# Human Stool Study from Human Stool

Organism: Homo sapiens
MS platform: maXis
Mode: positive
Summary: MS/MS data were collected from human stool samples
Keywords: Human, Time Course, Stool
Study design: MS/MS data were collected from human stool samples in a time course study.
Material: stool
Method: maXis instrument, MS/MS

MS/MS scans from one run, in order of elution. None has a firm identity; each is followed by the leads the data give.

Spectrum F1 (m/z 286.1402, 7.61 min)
286.1413=8 "C17H20NO3+ (precursor)"
203.0597=5
202.0548=9
201.0524=100 "C12H9O3+ (C5H11N lost)"
173.0588=8 "C11H9O2+ (C6H11NO lost)"
172.0446=4
171.0417=23
151.0968=4
144.0519=4
143.0481=20 "C10H7O+ (C7H13NO2 lost)"
135.0432=35 "C8H7O2+ (C9H13NO lost)"
134.0952=5 "C9H12N+ (C8H8O3 lost)"
116.0566=5
115.0530=20 "C9H7+ (C8H13NO3 lost)"
Identity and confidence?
Ion formula C17H20NO3+; adduct and structure open. Class: Benzodioxoles. A better scan would help confirm this.

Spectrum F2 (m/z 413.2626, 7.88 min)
413.2616=100 "C24H38NaO4+ (precursor)"
367.7453=3
357.2728=3 "C22H38NaO2+ (C2O2 lost)"
355.2513=3
177.0529=3
175.1505=4
161.1310=4
155.0107=7
135.1157=4
135.0803=10 "C9H11O+"
131.0604=3
119.0861=22 "C9H11+"
107.0861=4 "C8H11+"
97.0664=3 "C6H9O+"
Identity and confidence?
Tentative composition C24H38NaO4+. A better scan would help confirm this.

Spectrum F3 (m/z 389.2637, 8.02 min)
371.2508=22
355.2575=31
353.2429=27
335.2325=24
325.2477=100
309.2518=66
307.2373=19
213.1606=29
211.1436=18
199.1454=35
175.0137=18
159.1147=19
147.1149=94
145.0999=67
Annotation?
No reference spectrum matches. No confident formula. Mass differences fit H2O to 371.2508, 2 H2O to 353.2429, 3 H2O to 335.2325, CH2O2 + H2O to 325.2477.

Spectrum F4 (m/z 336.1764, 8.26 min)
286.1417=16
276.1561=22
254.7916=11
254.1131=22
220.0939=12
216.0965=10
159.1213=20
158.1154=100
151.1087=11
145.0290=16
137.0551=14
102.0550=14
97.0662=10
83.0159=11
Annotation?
Tentative composition C18H26NO5+. A better scan would help confirm this. Much of the strong signal is not assigned to this ion.

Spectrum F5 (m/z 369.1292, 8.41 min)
285.1080=23
254.0881=5
253.0820=23
225.0882=8
219.0610=6
178.0558=9
177.0527=100 "C10H9O3+ (C11H12O3 lost)"
161.0576=20
151.0741=6 "C9H11O2+"
149.0578=11
146.0307=10
145.0272=63 "C9H5O2+"
136.0512=6
117.0329=15 "C8H5O+"
Annotation?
[M+H]+ of C21H20O6; a weak lead is curcumin, COc1cc(C=CC(=O)CC(=O)C=Cc2ccc(O)c(OC)c2)ccc1O or something close to it. A better scan would help confirm this.
Chance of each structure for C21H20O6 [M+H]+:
COc1cc(C=CC(=O)CC(=O)C=Cc2cccc(O)c2OC)ccc1O: 0.05
curcumin, COc1cc(C=CC(=O)CC(=O)C=Cc2ccc(O)c(OC)c2)ccc1O: 0.04
COc1ccc(C=CC(=O)CC(=O)C=Cc2cccc(O)c2OC)cc1O: 0.03
COc1ccc(C=CC(=O)CC(=O)C=Cc2ccc(O)c(OC)c2)cc1O: 0.03
none of these: 0.85

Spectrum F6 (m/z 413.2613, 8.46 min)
413.2607=46
357.2779=6
215.1812=5 "C16H23+ (C8H15NaO4 lost)"
177.0526=6
163.1477=4
136.0831=8
135.0787=18
133.1027=4 "C10H13+"
133.0618=7 "C7H10NaO+"
131.0847=5
120.0888=6
119.0848=100
107.0860=7 "C8H11+"
91.0570=4
Identity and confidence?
Likely 12-Ketolithocholic acid, CC(CCC(=O)O)C1CCC2C3CCC4CC(O)CCC4(C)C3CC(=O)C12C or a close isomer (C24H38O4, [M+Na]+). Class: Steroids and steroid derivatives. A better scan would help confirm this.
Chance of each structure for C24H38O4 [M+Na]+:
12-Ketolithocholic acid, CC(CCC(=O)O)C1CCC2C3CCC4CC(O)CCC4(C)C3CC(=O)C12C: 0.29
3a,7k-chenodeoxy-cholic-acid, CC(CCC(=O)O)C1CCC2C3C(=O)CC4CC(O)CCC4(C)C3CCC12C: 0.27
CC(CCC(=O)O)C1CCC2C3CC(=O)C4CC(O)CCC4(C)C3CCC12C: 0.08
none of these: 0.36

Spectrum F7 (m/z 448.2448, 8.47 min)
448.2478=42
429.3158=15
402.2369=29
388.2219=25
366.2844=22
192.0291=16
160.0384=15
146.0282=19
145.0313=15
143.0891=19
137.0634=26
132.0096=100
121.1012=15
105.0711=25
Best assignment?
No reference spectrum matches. No confident formula. Mass differences fit CH2O2 to 402.2369, C2H4O2 to 388.2219.

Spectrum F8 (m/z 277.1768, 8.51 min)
203.1815=6 "C15H23+ (C2H2O3 lost)"
161.0937=5
151.0756=8 "C9H11O2+ (C8H14O lost)"
147.0776=8
145.0988=5
138.0628=6
137.0582=100 "C8H9O2+ (C9H16O lost)"
135.0788=6 "C9H11O+ (C8H14O2 lost)"
125.0579=11 "C7H9O2+ (C10H16O lost)"
111.0448=9 "C6H7O2+ (C11H18O lost)"
110.0677=5
109.0640=11 "C7H9O+ (C10H16O2 lost)"
107.0820=7
105.0698=10 "C8H9+ (C9H16O3 lost)"
Identity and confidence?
Ion formula C17H25O3+; adduct and structure open. A better scan would help confirm this.

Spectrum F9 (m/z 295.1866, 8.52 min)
247.1161=7
229.1060=7
211.0950=6 "C11H15O4+ (C6H12 lost)"
203.1767=6
175.1085=5
161.0949=6 "C11H13O+ (C6H14O3 lost)"
157.0972=5
151.0736=5 "C9H11O2+ (C8H16O2 lost)"
147.1156=9 "C11H15+ (C6H12O4 lost)"
138.0618=11
137.0579=100 "C8H9O2+ (C9H18O2 lost)"
133.1000=5 "C10H13+ (C7H14O4 lost)"
125.0581=7 "C7H9O2+ (C10H18O2 lost)"
109.0643=17 "C7H9O+ (C10H18O3 lost)"
Identity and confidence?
Tentative composition C17H27O4+. A better scan would help confirm this.

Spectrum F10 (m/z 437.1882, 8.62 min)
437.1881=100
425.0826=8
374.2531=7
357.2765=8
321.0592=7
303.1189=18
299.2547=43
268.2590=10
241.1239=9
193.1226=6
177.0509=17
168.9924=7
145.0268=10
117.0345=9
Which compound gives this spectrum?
Tentative composition C24H30NaO6+. A better scan would help confirm this.

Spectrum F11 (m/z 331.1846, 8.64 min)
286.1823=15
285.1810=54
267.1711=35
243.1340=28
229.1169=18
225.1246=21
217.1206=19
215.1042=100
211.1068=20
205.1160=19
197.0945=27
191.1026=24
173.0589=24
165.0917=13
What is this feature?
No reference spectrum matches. Candidate ion formulas, none certain: C15H27N2O6+ (score 0.60, explains 96%). The first would be C15H26N2O6 as [M+H]+. If C15H27N2O6+: assigned ions: 285.1810 C14H25N2O4+, 267.1711 C14H23N2O3+, 243.1340 C11H19N2O4+, 229.1169 C10H17N2O4+, 225.1246 C11H17N2O3+, 211.1068 C10H15N2O3+, 205.1160 C8H17N2O4+, 197.0945 C14H13O+, 191.1026 C7H15N2O4+, 173.0589 C11H9O2+, 165.0917 C10H13O2+. Mass differences fit CH2O2 to 285.1810, CH2O2 + H2O to 267.1711.

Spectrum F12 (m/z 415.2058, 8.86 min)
413.2538=9
313.2067=8
271.2093=9
237.2189=18
163.0675=21
145.0609=28 "C8H10NaO+"
135.0813=14 "C9H11O+"
133.0627=25 "C7H10NaO+"
121.1016=13 "C9H13+"
120.0859=13
119.0850=100
116.0345=9
107.0851=19
106.0487=11
Identity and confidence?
Tentative composition C22H32NaO6+.

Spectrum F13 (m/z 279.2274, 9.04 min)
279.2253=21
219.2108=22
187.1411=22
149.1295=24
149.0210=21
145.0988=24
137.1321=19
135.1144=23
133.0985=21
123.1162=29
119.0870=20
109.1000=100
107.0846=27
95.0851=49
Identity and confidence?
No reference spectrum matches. Candidate ion formulas, none certain: C13H31N2O4+ (score 0.15, explains 81%).

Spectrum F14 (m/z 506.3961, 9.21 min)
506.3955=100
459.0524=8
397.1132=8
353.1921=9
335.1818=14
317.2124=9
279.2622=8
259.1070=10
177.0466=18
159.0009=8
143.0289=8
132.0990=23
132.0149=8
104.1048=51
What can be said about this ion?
Tentative composition C27H57NO5P+.

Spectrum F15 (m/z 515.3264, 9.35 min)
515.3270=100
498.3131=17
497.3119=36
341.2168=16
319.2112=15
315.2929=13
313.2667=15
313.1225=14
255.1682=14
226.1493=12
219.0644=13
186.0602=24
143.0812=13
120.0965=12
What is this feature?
Tentative composition C26H47N2O8+. A better scan would help confirm this.
